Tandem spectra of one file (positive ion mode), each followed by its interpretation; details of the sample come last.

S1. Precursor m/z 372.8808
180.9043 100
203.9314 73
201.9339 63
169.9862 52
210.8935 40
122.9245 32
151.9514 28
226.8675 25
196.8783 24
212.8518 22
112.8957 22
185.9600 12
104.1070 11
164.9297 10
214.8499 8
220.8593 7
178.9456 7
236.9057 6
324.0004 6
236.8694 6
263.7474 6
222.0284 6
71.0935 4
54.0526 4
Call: Likely inorganic or metal-containing ion. Retention time: 14 s.

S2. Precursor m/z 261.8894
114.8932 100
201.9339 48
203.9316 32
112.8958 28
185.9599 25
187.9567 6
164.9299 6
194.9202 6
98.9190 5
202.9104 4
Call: Likely inorganic or metal-containing ion. Retention time: 15 s.

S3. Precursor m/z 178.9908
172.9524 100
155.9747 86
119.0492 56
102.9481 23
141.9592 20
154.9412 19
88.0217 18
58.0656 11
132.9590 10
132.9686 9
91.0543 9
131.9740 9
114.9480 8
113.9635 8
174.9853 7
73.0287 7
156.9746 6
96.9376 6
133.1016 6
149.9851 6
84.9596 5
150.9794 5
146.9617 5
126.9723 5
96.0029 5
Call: Likely inorganic or metal-containing ion. Retention time: 47 s.

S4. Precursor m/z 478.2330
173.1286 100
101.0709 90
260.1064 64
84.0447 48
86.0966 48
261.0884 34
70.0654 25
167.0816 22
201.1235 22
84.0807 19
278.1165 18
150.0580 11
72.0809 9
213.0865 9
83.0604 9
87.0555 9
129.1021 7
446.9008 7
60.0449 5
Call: Likely formula C19H35N5O7S ([M+H]+, ion C19H36N5O7S+). A better scan would help confirm this. Retention time: 144 s.
Peak assignments: 60.0449 = C2H6NO+; 70.0654 = C4H8N+; 72.0809 = C4H10N+; 83.0604 = C4H7N2+; 84.0447 = C4H6NO+; 84.0807 = C5H10N+; 86.0966 = C5H12N+; 87.0555 = C3H7N2O+; 101.0709 = C4H9N2O+; 129.1021 = C6H13N2O+; 150.0580 = C5H12NO2S+; 167.0816 = C8H11N2O2+; 173.1286 = C8H17N2O2+; 201.1235 = C9H17N2O3+; 213.0865 = C9H13N2O4+; 261.0884 = C8H15N5O3S+•; 278.1165 = C10H20N3O4S+
Chance of each structure for C19H35N5O7S [M+H]+: CSCCC(NC(=O)C(CCC(N)=O)NC(=O)C(CC(C)C)NC(=O)C(N)CO)C(=O)O (in silico) 7%; CCC(C)C(NC(=O)C(N)CO)C(=O)NC(CCC(N)=O)C(=O)NC(CCSC)C(=O)O (in silico) 6%; something else 87%

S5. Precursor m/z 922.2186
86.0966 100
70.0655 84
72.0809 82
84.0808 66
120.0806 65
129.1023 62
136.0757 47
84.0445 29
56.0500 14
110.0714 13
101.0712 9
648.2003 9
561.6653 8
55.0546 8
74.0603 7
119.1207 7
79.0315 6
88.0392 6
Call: Small ions: 136.0757 C8H10NO+, 129.1023 C6H13N2O+, 120.0806 C8H10N+, 110.0714 C5H8N3+, 101.0712 C4H9N2O+, 88.0392 C3H6NO2+, 86.0966 C5H12N+, 84.0808 C5H10N+, 84.0445 C4H6NO+, 74.0603 C3H8NO+, 72.0809 C4H10N+, 70.0655 C4H8N+, 56.0500 C3H6N+, 55.0546 C4H7+. Possible markers: 136.0757 (tyrosine immonium), 120.0806 (phenylalanine immonium), 86.0966 (leucine or isoleucine immonium). Retention time: 266 s.

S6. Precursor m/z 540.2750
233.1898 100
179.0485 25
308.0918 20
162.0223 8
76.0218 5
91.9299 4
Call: Best ion formula, uncertain: C26H42N3O7S+. Class: Carboxylic acids and derivatives. Retention time: 270 s.
Peak assignments: 76.0218 = C2H6NS+; 162.0223 = C5H8NO3S+; 233.1898 = C16H25O+; 308.0918 = C10H18N3O6S+

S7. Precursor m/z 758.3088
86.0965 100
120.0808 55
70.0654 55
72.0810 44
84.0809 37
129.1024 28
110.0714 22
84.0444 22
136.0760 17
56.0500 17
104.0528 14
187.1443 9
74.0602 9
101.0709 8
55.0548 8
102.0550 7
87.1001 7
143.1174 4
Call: Small ions: 136.0760 C8H10NO+, 129.1024 C6H13N2O+, 120.0808 C8H10N+, 110.0714 C5H8N3+, 102.0550 C4H8NO2+, 101.0709 C4H9N2O+, 86.0965 C5H12N+, 84.0809 C5H10N+, 84.0444 C4H6NO+, 74.0602 C3H8NO+, 72.0810 C4H10N+, 70.0654 C4H8N+, 56.0500 C3H6N+, 55.0548 C4H7+. Possible markers: 136.0760 (tyrosine immonium), 120.0808 (phenylalanine immonium), 110.0714 (histidine immonium). Retention time: 276 s.

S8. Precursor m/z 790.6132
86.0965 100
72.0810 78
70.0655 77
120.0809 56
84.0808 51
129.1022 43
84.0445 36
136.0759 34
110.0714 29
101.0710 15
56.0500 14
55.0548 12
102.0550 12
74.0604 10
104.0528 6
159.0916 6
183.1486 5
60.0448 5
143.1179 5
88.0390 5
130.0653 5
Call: Small ions: 159.0916 C10H11N2+, 136.0759 C8H10NO+, 129.1022 C6H13N2O+, 120.0809 C8H10N+, 110.0714 C5H8N3+, 102.0550 C4H8NO2+, 101.0710 C4H9N2O+, 86.0965 C5H12N+, 84.0808 C5H10N+, 84.0445 C4H6NO+, 74.0604 C3H8NO+, 72.0810 C4H10N+, 70.0655 C4H8N+, 56.0500 C3H6N+, 55.0548 C4H7+. Possible markers: 136.0759 (tyrosine immonium), 120.0809 (phenylalanine immonium), 110.0714 (histidine immonium). Retention time: 283 s.

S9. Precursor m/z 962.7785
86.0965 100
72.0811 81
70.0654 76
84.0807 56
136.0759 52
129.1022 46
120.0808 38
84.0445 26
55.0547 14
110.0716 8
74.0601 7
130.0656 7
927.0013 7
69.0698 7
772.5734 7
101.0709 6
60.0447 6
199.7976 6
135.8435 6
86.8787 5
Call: Small ions: 136.0759 C8H10NO+, 130.0656 C9H8N+, 129.1022 C6H13N2O+, 120.0808 C8H10N+, 110.0716 C5H8N3+, 101.0709 C4H9N2O+, 86.0965 C5H12N+, 84.0807 C5H10N+, 84.0445 C4H6NO+, 74.0601 C3H8NO+, 72.0811 C4H10N+, 70.0654 C4H8N+, 69.0698 C5H9+, 60.0447 C2H6NO+, 55.0547 C4H7+. Possible markers: 136.0759 (tyrosine immonium), 120.0808 (phenylalanine immonium), 86.0965 (leucine or isoleucine immonium). Retention time: 290 s.

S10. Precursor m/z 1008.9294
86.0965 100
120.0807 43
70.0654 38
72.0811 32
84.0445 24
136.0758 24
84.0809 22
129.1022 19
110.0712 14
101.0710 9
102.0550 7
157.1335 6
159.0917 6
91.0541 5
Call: Small ions: 159.0917 C10H11N2+, 157.1335 C8H17N2O+, 136.0758 C8H10NO+, 129.1022 C6H13N2O+, 120.0807 C8H10N+, 110.0712 C5H8N3+, 102.0550 C4H8NO2+, 101.0710 C4H9N2O+, 91.0541 C7H7+, 86.0965 C5H12N+, 84.0809 C5H10N+, 84.0445 C4H6NO+, 72.0811 C4H10N+, 70.0654 C4H8N+. Possible markers: 136.0758 (tyrosine immonium), 120.0807 (phenylalanine immonium), 86.0965 (leucine or isoleucine immonium). Retention time: 298 s.

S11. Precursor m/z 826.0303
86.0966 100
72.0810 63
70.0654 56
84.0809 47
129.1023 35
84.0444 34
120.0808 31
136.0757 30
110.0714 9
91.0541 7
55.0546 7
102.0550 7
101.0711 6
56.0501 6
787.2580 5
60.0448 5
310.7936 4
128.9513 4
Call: Small ions: 136.0757 C8H10NO+, 129.1023 C6H13N2O+, 120.0808 C8H10N+, 110.0714 C5H8N3+, 102.0550 C4H8NO2+, 101.0711 C4H9N2O+, 91.0541 C7H7+, 86.0966 C5H12N+, 84.0809 C5H10N+, 84.0444 C4H6NO+, 72.0810 C4H10N+, 70.0654 C4H8N+, 56.0501 C3H6N+, 55.0546 C4H7+. Possible markers: 136.0757 (tyrosine immonium), 120.0808 (phenylalanine immonium), 86.0966 (leucine or isoleucine immonium). Retention time: 301 s.

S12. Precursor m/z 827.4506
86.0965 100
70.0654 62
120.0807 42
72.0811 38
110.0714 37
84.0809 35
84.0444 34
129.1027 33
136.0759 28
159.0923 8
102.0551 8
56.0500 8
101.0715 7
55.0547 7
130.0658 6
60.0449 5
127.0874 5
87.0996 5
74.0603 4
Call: Small ions: 159.0923 C10H11N2+, 136.0759 C8H10NO+, 130.0658 C9H8N+, 129.1027 C6H13N2O+, 120.0807 C8H10N+, 110.0714 C5H8N3+, 102.0551 C4H8NO2+, 101.0715 C4H9N2O+, 86.0965 C5H12N+, 84.0809 C5H10N+, 84.0444 C4H6NO+, 72.0811 C4H10N+, 70.0654 C4H8N+, 56.0500 C3H6N+, 55.0547 C4H7+. Possible markers: 136.0759 (tyrosine immonium), 120.0807 (phenylalanine immonium), 110.0714 (histidine immonium). Retention time: 305 s.

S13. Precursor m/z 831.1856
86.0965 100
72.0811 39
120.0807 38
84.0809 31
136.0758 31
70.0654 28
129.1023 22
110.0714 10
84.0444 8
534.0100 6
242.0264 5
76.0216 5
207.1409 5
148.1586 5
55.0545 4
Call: Small ions: 136.0758 C8H10NO+, 129.1023 C6H13N2O+, 120.0807 C8H10N+, 110.0714 C5H8N3+, 86.0965 C5H12N+, 84.0809 C5H10N+, 84.0444 C4H6NO+, 72.0811 C4H10N+, 70.0654 C4H8N+. Possible markers: 136.0758 (tyrosine immonium), 120.0807 (phenylalanine immonium), 86.0965 (leucine or isoleucine immonium). Retention time: 331 s.

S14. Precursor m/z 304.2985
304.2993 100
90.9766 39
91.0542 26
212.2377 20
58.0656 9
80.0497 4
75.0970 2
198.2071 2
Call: Likely Benzododecinium, CCCCCCCCCCCC[N+](C)(C)Cc1ccccc1 or a close isomer (C21H38N, [M]+). Class: Benzene and substituted derivatives. Retention time: 374 s.
Peak assignments: 58.0656 = C3H8N+; 80.0497 = C5H6N+; 91.0542 = C7H7+; 212.2377 = C14H30N+ (loss of C7H8); 304.2993 = C21H38N+ (precursor)
Chance of each structure for C21H38N [M]+: Benzododecinium, CCCCCCCCCCCC[N+](C)(C)Cc1ccccc1 88%; something else 12%

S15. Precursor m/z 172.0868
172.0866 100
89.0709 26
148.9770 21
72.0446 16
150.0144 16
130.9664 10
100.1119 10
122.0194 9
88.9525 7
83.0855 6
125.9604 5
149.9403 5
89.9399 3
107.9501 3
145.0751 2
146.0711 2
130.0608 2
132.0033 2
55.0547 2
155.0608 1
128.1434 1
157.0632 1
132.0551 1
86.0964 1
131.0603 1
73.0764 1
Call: Small ions: 155.0608 C10H7N2+, 146.0711 C8H8N3+, 132.0551 C7H6N3+, 86.0964 C5H12N+, 83.0855 C6H11+, 55.0547 C4H7+. Retention time: 403 s.
